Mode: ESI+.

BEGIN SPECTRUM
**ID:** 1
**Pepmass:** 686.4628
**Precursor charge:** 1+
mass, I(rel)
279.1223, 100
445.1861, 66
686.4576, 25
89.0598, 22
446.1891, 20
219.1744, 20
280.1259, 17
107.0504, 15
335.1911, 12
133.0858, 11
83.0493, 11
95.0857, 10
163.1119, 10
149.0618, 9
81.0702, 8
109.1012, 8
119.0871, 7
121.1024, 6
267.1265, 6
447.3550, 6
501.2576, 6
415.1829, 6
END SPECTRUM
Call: Tentative composition C40H64NO8+. RT = 347 s.
Chance of each structure for C40H60O8 [M+NH4]+: CC(C)(C)c1cc(CCC(=O)OCC2(COC(=O)CCc3cc(C(C)(C)C)c(O)c(C(C)(C)C)c3)COCOC2)cc(C(C)(C)C)c1O (in silico): 15% | none of these: 85%
Peaks: 686.4576 C40H64NO8+ (precursor) | 445.1861 C24H29O8+ | 279.1223 C15H19O5+ | 219.1744 C15H23O+ | 163.1119 C11H15O+ | 109.1012 C8H13+ | 95.0857 C7H11+ | 83.0493 C5H7O+ | 81.0702 C6H9+

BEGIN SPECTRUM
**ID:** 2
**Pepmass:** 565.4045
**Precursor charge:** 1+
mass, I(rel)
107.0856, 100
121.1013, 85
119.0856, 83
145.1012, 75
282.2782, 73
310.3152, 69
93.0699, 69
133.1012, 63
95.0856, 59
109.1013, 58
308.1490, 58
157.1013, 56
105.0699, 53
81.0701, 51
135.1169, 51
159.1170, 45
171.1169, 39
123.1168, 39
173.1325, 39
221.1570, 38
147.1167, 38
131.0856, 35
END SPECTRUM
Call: Ion C40H53O2+, likely [M+H]+ of C40H52O2; structure open. RT = 347 s.
Peaks: 173.1325 C13H17+ | 171.1169 C13H15+ | 159.1170 C12H15+ | 157.1013 C12H13+ | 147.1167 C11H15+ | 145.1012 C11H13+ | 135.1169 C10H15+ | 133.1012 C10H13+ | 131.0856 C10H11+ | 123.1168 C9H15+ | 119.0856 C9H11+ | 109.1013 C8H13+ | 107.0856 C8H11+ | 105.0699 C8H9+ | 95.0856 C7H11+ | 93.0699 C7H9+ | 81.0701 C6H9+

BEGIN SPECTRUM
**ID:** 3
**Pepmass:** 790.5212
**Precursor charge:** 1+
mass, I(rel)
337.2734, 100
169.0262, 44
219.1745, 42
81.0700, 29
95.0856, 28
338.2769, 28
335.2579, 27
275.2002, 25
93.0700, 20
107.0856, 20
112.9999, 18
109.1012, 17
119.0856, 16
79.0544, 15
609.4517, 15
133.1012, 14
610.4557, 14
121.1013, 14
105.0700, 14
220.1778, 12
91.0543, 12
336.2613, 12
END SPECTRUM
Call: Neutral losses: C6H12O6 to 610.4557. Low-mass fragments fit 133.1012 C10H13+, 119.0856 C9H11+, 109.1012 C8H13+, 107.0856 C8H11+, 105.0700 C8H9+, 95.0856 C7H11+, 93.0700 C7H9+, 91.0543 C7H7+, 81.0700 C6H9+, 79.0544 C6H7+. RT = 347 s

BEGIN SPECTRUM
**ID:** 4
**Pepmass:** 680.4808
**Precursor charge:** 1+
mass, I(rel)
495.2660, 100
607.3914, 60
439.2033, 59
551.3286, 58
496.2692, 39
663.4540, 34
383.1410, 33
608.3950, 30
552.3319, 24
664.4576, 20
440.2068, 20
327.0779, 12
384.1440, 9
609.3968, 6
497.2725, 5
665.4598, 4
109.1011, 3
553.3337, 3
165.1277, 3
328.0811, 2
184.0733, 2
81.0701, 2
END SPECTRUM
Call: Likely Tris(2,4-di-tert-butylphenyl)phosphate, CC(C)(C)c1ccc(OP(=O)(Oc2ccc(C(C)(C)C)cc2C(C)(C)C)Oc2ccc(C(C)(C)C)cc2C(C)(C)C)c(C(C)(C)C)c1 (C42H63O4P, [M+NH4]+). RT = 348 s.
Chance of each structure for C42H63O4P [M+NH4]+: Tris(2,4-di-tert-butylphenyl)phosphate, CC(C)(C)c1ccc(OP(=O)(Oc2ccc(C(C)(C)C)cc2C(C)(C)C)Oc2ccc(C(C)(C)C)cc2C(C)(C)C)c(C(C)(C)C)c1: 85% | none of these: 15%
Peaks: 663.4540 C42H64O4P+ (NH3 lost) | 607.3914 C38H56O4P+ (C4H11N lost) | 551.3286 C34H48O4P+ | 495.2660 C30H40O4P+ | 439.2033 C26H32O4P+ | 383.1410 C22H24O4P+ | 327.0779 C18H16O4P+

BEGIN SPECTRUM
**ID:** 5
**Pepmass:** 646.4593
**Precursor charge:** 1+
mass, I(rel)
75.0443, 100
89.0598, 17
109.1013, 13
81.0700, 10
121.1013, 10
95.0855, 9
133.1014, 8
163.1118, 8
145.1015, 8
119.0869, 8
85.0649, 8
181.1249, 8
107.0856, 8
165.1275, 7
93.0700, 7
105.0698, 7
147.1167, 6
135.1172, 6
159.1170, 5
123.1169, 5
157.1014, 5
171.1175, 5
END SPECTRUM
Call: Low-mass fragments fit 159.1170 C12H15+, 147.1167 C11H15+, 145.1015 C11H13+, 135.1172 C10H15+, 133.1014 C10H13+, 109.1013 C8H13+, 107.0856 C8H11+, 105.0698 C8H9+, 95.0855 C7H11+, 93.0700 C7H9+, 89.0598 C4H9O2+, 85.0649 C5H9O+, 81.0700 C6H9+, 75.0443 C3H7O2+. RT = 348 s

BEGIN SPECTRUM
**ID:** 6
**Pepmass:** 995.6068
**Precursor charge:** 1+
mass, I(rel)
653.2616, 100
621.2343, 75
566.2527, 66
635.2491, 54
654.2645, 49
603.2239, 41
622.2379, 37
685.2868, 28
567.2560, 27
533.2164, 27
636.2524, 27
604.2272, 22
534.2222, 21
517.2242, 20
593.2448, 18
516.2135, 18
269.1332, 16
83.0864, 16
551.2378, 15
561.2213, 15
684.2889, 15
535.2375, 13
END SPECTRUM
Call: Low-mass fragments fit 83.0864 C6H11+. RT = 348 s

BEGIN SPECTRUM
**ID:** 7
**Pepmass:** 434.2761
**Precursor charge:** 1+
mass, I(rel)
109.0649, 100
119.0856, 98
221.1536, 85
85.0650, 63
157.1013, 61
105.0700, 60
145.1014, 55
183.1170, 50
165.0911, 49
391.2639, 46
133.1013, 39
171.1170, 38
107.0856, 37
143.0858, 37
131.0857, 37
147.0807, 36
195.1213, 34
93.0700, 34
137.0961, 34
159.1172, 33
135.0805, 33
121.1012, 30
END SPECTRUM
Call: Low-mass fragments fit 171.1170 C13H15+, 159.1172 C12H15+, 157.1013 C12H13+, 145.1014 C11H13+, 143.0858 C11H11+, 133.1013 C10H13+, 131.0857 C10H11+, 119.0856 C9H11+, 107.0856 C8H11+, 105.0700 C8H9+, 93.0700 C7H9+, 85.0650 C5H9O+. Candidate ion formulas, none certain: C21H40NO8+, score 0.41; C22H44NO3S2+, score 0.11. RT = 348 s

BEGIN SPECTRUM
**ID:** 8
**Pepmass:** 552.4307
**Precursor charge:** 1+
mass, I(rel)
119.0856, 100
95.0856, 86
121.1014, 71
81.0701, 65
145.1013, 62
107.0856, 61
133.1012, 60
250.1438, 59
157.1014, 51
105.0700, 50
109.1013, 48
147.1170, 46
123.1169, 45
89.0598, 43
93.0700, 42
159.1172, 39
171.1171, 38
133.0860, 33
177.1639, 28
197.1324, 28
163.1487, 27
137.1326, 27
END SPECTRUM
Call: Low-mass fragments fit 171.1171 C13H15+, 163.1487 C12H19+, 159.1172 C12H15+, 157.1014 C12H13+, 147.1170 C11H15+, 145.1013 C11H13+, 137.1326 C10H17+, 133.1012 C10H13+, 123.1169 C9H15+, 119.0856 C9H11+, 109.1013 C8H13+, 107.0856 C8H11+, 105.0700 C8H9+, 95.0856 C7H11+, 93.0700 C7H9+, 89.0598 C4H9O2+, 81.0701 C6H9+. Candidate ion formulas, none certain: C29H62NO6S+, score 0.09. RT = 349 s

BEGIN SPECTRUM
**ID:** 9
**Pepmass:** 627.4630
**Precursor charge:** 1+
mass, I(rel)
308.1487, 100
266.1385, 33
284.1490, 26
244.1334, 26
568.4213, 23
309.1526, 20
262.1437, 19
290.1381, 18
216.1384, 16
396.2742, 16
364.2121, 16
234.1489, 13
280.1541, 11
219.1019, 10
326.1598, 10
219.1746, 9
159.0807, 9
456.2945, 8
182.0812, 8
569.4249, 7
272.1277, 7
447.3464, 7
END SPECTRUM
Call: Ion C34H63N2O8+, likely [M+NH4]+ of C34H59NO8; structure open. RT = 349 s.
Peaks: 568.4213 C32H58NO7+ (C2H5NO lost) | 456.2945 C24H42NO7+ | 447.3464 C28H47O4+ | 396.2742 C22H38NO5+ | 326.1598 C16H24NO6+ | 308.1487 C16H22NO5+ | 290.1381 C16H20NO4+ | 284.1490 C14H22NO5+ | 280.1541 C15H22NO4+ | 272.1277 C16H18NO3+ | 266.1385 C14H20NO4+ | 262.1437 C15H20NO3+ | 244.1334 C15H18NO2+ | 234.1489 C14H20NO2+ | 219.1746 C15H23O+ | 219.1019 C13H15O3+ | 216.1384 C14H18NO+ | 182.0812 C9H12NO3+ | 159.0807 C11H11O+

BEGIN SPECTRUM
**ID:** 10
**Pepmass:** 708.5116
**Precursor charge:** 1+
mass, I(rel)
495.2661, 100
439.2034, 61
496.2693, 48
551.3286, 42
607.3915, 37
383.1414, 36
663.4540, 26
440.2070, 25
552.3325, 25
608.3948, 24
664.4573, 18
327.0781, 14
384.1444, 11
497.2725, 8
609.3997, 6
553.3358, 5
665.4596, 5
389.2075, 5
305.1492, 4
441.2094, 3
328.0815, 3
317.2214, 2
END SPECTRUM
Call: Neutral losses: C2H7N to 663.4540. Candidate ion formulas, none certain: C37H76NO7P2+, score 0.18. RT = 349 s

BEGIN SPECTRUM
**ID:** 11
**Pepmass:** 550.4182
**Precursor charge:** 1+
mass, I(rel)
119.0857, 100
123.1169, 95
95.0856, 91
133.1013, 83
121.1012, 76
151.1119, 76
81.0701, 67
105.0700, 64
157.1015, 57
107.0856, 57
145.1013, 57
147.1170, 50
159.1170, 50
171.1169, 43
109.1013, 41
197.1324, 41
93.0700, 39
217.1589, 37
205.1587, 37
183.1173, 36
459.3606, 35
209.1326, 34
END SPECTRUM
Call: Low-mass fragments fit 171.1169 C13H15+, 159.1170 C12H15+, 157.1015 C12H13+, 147.1170 C11H15+, 145.1013 C11H13+, 133.1013 C10H13+, 123.1169 C9H15+, 119.0857 C9H11+, 109.1013 C8H13+, 107.0856 C8H11+, 105.0700 C8H9+, 95.0856 C7H11+, 93.0700 C7H9+, 81.0701 C6H9+. RT = 349 s

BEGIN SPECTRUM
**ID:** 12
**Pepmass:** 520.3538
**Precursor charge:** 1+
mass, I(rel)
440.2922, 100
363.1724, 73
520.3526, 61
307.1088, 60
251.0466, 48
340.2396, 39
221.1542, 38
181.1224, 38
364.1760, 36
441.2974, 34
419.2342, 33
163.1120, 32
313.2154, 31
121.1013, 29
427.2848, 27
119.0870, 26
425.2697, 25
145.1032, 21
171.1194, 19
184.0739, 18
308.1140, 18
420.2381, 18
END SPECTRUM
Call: Low-mass fragments fit 163.1120 C11H15O+. Candidate ion formulas, none certain: C32H46N3O3+, score 0.11. RT = 350 s

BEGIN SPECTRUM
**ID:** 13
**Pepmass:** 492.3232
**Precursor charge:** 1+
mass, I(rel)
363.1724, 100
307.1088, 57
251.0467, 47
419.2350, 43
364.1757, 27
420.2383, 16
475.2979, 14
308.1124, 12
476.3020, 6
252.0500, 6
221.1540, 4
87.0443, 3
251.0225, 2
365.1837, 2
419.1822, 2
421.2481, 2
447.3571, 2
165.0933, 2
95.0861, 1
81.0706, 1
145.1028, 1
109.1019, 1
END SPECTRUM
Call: [M+NH4]+ of C28H43O4P; best candidate, uncertain: bis(2,4-ditert-butylphenyl) hydrogen phosphate, CC(C)(C)c1ccc(OP(=O)(O)Oc2ccc(C(C)(C)C)cc2C(C)(C)C)c(C(C)(C)C)c1. Class: Organic phosphoric acids and derivatives. RT = 351 s.
Chance of each structure for C28H43O4P [M+NH4]+: bis(2,4-ditert-butylphenyl) hydrogen phosphate, CC(C)(C)c1ccc(OP(=O)(O)Oc2ccc(C(C)(C)C)cc2C(C)(C)C)c(C(C)(C)C)c1: 63% | bis(2,6-ditert-butylphenyl) hydrogen phosphate, CC(C)(C)c1cccc(C(C)(C)C)c1OP(=O)(O)Oc1c(C(C)(C)C)cccc1C(C)(C)C: 4% | bis(3,5-ditert-butylphenyl) hydrogen phosphate, CC(C)(C)c1cc(OP(=O)(O)Oc2cc(C(C)(C)C)cc(C(C)(C)C)c2)cc(C(C)(C)C)c1: 3% | none of these: 30%
Peaks: 475.2979 C28H44O4P+ (NH3 lost) | 419.2350 C24H36O4P+ (C4H11N lost) | 363.1724 C20H28O4P+ | 307.1088 C16H20O4P+ | 251.0467 C12H12O4P+

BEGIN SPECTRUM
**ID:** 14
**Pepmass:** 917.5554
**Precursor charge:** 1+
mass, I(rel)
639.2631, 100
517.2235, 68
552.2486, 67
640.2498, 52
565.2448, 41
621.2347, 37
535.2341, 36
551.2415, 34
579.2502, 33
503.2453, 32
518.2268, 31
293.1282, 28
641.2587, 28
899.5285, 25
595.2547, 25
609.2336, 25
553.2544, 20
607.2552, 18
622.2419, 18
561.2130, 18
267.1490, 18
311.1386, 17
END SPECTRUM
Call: No confident match or formula. RT = 351 s

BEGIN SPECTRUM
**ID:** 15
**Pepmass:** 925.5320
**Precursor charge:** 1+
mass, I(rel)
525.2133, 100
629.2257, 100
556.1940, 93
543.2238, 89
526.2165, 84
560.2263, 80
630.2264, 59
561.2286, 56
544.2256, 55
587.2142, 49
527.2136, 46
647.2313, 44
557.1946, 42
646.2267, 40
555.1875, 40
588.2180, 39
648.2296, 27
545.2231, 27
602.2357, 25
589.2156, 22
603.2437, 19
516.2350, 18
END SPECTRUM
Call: No confident match or formula. RT = 352 s

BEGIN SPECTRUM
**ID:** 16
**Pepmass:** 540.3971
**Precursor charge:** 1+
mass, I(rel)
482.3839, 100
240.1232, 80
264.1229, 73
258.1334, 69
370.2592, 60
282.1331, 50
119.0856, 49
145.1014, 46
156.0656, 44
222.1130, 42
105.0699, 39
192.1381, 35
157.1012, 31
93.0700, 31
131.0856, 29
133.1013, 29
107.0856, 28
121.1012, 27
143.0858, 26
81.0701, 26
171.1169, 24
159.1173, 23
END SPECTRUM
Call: Low-mass fragments fit 171.1169 C13H15+, 159.1173 C12H15+, 157.1012 C12H13+, 145.1014 C11H13+, 143.0858 C11H11+, 133.1013 C10H13+, 131.0856 C10H11+, 119.0856 C9H11+, 107.0856 C8H11+, 105.0699 C8H9+, 93.0700 C7H9+, 81.0701 C6H9+. RT = 352 s

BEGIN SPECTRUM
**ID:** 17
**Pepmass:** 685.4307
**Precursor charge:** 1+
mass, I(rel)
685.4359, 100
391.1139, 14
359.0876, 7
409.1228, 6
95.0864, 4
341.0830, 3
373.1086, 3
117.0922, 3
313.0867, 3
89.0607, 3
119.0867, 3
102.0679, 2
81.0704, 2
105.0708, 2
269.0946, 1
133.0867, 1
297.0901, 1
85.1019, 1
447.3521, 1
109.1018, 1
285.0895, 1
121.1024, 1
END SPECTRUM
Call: Low-mass fragments fit 133.0867 C6H13O3+, 109.1018 C8H13+, 105.0708 C8H9+, 95.0864 C7H11+, 89.0607 C4H9O2+, 85.1019 C6H13+, 81.0704 C6H9+. RT = 352 s

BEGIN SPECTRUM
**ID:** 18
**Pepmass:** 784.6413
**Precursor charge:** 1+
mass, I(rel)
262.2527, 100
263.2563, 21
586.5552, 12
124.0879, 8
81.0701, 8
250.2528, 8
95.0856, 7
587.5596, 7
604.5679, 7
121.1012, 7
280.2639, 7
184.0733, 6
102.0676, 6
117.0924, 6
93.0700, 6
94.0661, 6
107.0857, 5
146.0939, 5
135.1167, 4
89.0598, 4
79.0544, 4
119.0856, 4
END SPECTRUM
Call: Low-mass fragments fit 95.0856 C7H11+, 93.0700 C7H9+, 81.0701 C6H9+. RT = 352 s

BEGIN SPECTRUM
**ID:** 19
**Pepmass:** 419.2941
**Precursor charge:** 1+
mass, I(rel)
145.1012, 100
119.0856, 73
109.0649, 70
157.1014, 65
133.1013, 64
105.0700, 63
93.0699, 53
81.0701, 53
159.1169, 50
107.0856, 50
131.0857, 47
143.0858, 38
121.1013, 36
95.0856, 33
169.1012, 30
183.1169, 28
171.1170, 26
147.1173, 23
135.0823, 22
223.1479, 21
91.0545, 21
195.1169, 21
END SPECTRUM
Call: Tentative composition C29H39O2+. RT = 353 s.
Peaks: 223.1479 C17H19+ | 195.1169 C15H15+ | 183.1169 C14H15+ | 171.1170 C13H15+ | 169.1012 C13H13+ | 159.1169 C12H15+ | 157.1014 C12H13+ | 147.1173 C11H15+ | 145.1012 C11H13+ | 143.0858 C11H11+ | 133.1013 C10H13+ | 131.0857 C10H11+ | 119.0856 C9H11+ | 109.0649 C7H9O+ | 107.0856 C8H11+ | 105.0700 C8H9+ | 95.0856 C7H11+ | 93.0699 C7H9+ | 91.0545 C7H7+ | 81.0701 C6H9+

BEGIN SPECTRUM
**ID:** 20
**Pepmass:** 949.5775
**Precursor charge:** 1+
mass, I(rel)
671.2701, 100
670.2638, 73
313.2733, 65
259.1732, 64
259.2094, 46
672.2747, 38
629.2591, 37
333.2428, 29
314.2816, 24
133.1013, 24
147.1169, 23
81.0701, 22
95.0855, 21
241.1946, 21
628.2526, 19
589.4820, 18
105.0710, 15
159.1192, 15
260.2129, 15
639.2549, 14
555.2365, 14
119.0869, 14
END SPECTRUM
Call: Low-mass fragments fit 147.1169 C11H15+, 133.1013 C10H13+, 95.0855 C7H11+, 81.0701 C6H9+. RT = 353 s

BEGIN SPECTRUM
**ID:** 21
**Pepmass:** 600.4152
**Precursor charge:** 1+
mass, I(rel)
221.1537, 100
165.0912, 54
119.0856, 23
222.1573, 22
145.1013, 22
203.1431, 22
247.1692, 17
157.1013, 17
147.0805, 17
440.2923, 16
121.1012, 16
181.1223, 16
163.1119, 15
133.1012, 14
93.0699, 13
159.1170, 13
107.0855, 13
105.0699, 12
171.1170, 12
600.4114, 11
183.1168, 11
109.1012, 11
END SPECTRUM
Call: Composition C40H55O4+; not identified further. Class: Prenol lipids. What was isolated is the M+1 isotope of that ion. RT = 353 s

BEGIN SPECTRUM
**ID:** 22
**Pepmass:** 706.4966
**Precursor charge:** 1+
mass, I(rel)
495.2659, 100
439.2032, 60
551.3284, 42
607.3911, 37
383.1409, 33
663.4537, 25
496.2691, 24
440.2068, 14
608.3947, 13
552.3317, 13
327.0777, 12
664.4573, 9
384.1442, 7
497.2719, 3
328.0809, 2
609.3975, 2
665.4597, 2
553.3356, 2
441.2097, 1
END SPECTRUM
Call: Candidate ion formulas, none certain: C37H74NO7P2+, score 0.09. RT = 354 s

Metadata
Species: Zea mays
Acquired on: Q-Exactive
Preparation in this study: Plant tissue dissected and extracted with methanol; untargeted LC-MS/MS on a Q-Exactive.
Extract: methanol
Treatment: untreated control
Material: corn plant tissue
Dataset: Corn-Bacillus Interaction V
Keywords: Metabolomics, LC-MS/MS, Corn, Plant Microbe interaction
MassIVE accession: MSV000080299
